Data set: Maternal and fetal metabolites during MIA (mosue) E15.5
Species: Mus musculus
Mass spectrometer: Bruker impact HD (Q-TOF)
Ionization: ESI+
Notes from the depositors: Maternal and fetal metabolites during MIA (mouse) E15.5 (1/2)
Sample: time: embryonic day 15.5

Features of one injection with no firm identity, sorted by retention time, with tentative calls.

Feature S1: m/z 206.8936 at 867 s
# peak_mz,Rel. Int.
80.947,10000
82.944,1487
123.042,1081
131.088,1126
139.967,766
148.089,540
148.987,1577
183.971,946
Likely inorganic or metal-containing ion.

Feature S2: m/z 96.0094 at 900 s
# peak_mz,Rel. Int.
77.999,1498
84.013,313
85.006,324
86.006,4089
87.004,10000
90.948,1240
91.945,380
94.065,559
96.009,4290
Neutral losses: H2O to 77.999.

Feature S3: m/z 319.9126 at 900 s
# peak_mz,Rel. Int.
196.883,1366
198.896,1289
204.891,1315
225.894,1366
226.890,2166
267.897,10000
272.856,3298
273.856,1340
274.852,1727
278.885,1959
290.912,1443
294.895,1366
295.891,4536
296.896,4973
Likely inorganic or metal-containing ion.

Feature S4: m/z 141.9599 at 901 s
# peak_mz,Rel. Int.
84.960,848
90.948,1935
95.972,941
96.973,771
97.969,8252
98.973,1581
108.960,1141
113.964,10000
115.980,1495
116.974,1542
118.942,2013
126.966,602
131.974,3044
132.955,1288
Likely inorganic or metal-containing ion.

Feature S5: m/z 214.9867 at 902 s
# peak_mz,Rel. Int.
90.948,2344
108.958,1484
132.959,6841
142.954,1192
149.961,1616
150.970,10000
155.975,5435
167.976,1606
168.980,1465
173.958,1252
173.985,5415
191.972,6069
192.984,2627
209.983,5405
Likely inorganic or metal-containing ion.
